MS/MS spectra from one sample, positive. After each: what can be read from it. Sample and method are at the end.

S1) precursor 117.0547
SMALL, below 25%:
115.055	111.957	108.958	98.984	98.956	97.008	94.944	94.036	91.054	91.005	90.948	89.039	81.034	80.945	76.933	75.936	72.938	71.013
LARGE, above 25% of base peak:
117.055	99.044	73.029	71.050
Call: Ion C5H9O3+, likely [M+H]+ of C5H8O3; structure open. Confidence 0.73. It comes off at 152 s.
Fragment ions: 117.055 = C5H9O3+ (precursor) | 99.044 = C5H7O2+ loss of H2O | 81.034 = C5H5O+ loss of 2 H2O | 73.029 = C3H5O2+ loss of C2H4O | 71.050 = C4H7O+ loss of CH2O2 | 71.013 = C3H3O2+ loss of C2H6O

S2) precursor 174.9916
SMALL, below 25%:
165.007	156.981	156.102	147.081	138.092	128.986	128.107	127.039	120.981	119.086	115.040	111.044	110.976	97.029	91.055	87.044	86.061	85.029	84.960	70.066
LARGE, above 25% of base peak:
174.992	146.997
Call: Likely calcium adduct ion: CaC4H7O5+. Confidence 0.82. It comes off at 144 s.

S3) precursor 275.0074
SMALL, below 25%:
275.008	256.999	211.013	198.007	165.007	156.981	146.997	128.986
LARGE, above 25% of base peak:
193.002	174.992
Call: Likely metal adduct ion. Confidence 0.89. It comes off at 144 s.

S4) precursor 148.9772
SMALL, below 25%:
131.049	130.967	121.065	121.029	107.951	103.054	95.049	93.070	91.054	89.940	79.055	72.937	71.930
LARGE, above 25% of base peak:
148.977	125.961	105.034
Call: Likely iron adduct ion: FeC2H7NO3+. Confidence 0.97. It comes off at 139 s.

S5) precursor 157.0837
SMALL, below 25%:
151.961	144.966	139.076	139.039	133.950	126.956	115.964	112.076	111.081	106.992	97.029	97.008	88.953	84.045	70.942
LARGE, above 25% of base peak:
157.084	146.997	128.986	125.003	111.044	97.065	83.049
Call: Best ion formula, uncertain: C6H14NaO3+. This spectrum alone may not be enough to confirm it. Some main peaks are unassigned, so the spectrum may be mixed. It comes off at 140 s.

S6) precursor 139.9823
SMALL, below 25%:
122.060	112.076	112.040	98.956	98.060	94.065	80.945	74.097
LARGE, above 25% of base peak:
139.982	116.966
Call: Likely inorganic or metal-containing ion. This scan alone may not settle the call. Confidence 0.78. It comes off at 162 s.

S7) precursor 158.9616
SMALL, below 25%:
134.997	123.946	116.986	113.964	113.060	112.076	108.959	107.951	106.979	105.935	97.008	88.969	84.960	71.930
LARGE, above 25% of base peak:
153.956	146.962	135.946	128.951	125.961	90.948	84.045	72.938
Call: Likely inorganic or metal-containing ion. Confidence 0.80. It comes off at 154 s.

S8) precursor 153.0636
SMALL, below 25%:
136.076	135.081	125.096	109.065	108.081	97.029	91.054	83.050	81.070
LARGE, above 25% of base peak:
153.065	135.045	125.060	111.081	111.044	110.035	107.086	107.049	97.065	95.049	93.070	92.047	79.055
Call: Low-mass fragments fit 110.035 C4H4N3O+, 83.050 C5H7O+. It comes off at 142 s.

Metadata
Sample origin: Solanum lycopersicum
Instrument: Q Exactive
Sample metadata: material: Mesocarp; method: Scherzo column, positive ESI, Q Exactive; extract: methanol-water (1:1)
Study: Tomato Endophyte Positive Mode
MassIVE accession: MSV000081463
